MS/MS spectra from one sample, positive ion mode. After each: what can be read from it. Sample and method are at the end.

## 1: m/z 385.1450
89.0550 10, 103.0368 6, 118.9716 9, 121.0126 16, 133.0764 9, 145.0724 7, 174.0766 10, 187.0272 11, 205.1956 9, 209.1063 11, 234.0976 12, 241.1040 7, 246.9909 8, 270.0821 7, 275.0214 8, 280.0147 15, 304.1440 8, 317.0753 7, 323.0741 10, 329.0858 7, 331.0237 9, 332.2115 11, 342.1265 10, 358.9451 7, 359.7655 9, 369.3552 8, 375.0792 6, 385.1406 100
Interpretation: Tentative composition C17H25N2O6S+. This scan alone may not settle the call. Observed at 2.4 min.

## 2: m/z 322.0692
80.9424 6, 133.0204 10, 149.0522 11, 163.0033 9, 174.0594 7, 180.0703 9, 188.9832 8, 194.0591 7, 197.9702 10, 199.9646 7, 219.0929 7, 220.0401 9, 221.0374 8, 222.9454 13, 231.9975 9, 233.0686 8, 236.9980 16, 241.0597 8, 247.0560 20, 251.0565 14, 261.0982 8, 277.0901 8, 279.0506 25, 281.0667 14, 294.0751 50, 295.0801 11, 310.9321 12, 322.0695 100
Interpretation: Tentative composition C18H12NO5+. This scan alone may not settle the call. Observed at 2.4 min.

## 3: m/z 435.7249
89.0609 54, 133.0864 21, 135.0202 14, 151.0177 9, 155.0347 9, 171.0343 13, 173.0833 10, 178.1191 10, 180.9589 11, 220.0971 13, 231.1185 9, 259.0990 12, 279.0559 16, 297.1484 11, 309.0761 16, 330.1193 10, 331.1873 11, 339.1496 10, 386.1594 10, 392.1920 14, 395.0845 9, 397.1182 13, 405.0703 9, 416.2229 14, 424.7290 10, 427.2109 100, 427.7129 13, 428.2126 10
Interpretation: By mass alone: 133.0864 C6H13O3+. Possible markers: 133.0864 (polyethylene glycol unit). Observed at 2.8 min.

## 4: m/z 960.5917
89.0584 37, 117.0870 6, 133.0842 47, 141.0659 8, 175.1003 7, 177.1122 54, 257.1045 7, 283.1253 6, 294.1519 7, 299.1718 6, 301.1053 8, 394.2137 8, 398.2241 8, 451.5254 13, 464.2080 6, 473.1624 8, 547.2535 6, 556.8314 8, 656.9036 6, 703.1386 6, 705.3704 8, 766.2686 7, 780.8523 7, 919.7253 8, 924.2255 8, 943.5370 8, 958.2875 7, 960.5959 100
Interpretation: Tentative composition C42H90NO22+. This scan alone may not settle the call. Observed at 3.4 min.

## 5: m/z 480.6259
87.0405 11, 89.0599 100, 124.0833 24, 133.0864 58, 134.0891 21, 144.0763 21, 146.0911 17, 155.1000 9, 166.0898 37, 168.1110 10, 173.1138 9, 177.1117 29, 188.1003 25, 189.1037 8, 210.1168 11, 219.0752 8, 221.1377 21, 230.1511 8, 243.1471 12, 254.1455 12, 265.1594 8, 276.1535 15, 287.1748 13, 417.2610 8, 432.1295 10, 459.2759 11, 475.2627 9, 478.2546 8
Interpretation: By mass alone: 146.0911 C5H12N3O2+, 133.0864 C6H13O3+, 89.0599 C4H9O2+. Possible markers: 133.0864 (polyethylene glycol unit), 89.0599 (polyethylene glycol unit). Observed at 3.7 min.

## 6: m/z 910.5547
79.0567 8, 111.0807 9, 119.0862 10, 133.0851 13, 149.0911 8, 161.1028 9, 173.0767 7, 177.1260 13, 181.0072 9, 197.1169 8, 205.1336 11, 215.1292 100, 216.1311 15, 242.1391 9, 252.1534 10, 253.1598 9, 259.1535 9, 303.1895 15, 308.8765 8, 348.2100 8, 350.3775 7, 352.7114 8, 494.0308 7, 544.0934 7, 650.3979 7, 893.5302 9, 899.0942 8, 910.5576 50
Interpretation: By mass alone: 149.0911 C5H13N2O3+, 119.0862 C9H11+, 111.0807 C7H11O+. Observed at 4.1 min.

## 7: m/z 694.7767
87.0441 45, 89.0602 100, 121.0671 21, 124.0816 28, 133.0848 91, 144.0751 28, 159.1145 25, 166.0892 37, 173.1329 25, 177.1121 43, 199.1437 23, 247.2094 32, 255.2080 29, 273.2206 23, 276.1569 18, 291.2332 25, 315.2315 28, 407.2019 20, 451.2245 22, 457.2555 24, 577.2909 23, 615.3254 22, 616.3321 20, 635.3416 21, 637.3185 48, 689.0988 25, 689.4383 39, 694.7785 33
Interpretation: By mass alone: 173.1329 C13H17+, 89.0602 C4H9O2+, 87.0441 C4H7O2+. Possible markers: 89.0602 (polyethylene glycol unit). Observed at 6.1 min.

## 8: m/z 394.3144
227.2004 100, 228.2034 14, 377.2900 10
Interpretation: C20H44NO6+; most likely C20H40O6 as [M+NH4]+. No structure assigned. Some main peaks are unassigned, so the spectrum may be mixed. Observed at 6.3 min.

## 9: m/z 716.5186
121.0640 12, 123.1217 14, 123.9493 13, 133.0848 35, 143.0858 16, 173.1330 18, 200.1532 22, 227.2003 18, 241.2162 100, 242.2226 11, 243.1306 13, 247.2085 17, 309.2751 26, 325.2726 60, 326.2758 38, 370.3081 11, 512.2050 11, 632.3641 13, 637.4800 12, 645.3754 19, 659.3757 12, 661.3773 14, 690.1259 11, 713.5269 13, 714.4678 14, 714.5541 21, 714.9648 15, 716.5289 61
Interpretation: By mass alone: 173.1330 C13H17+, 143.0858 C11H11+. Observed at 6.5 min.

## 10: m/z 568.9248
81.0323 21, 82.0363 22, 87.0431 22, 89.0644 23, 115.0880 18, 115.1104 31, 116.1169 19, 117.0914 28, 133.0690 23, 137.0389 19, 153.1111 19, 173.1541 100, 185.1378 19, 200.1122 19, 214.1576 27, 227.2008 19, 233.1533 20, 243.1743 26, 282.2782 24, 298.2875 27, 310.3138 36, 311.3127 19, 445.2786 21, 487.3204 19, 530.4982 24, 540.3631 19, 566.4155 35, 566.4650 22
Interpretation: By mass alone: 173.1541 C10H21O2+, 117.0914 C6H13O2+, 87.0431 C4H7O2+. Observed at 8.6 min.

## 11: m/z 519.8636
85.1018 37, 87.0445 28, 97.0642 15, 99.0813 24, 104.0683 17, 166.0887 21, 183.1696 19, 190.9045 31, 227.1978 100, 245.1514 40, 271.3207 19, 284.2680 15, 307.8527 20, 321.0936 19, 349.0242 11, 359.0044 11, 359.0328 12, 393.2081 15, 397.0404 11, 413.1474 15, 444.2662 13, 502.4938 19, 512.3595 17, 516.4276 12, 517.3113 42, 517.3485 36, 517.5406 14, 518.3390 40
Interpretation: By mass alone: 99.0813 C6H11O+, 87.0445 C4H7O2+, 85.1018 C6H13+. Observed at 8.7 min.

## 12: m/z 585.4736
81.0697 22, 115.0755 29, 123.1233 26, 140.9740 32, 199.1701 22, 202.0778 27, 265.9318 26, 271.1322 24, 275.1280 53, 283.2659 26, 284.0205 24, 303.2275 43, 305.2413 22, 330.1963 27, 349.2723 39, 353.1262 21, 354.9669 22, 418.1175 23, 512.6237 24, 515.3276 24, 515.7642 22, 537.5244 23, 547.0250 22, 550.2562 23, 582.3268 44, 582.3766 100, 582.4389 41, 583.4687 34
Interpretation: By mass alone: 115.0755 C6H11O2+, 81.0697 C6H9+. Observed at 10.4 min.

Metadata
Source: Homo sapiens
Mass spectrometer: maXis
Study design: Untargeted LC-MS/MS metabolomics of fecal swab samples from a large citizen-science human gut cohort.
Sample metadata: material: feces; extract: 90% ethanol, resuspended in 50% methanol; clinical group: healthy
Data set: AmericanGut3K dataset
Keywords: Fecal
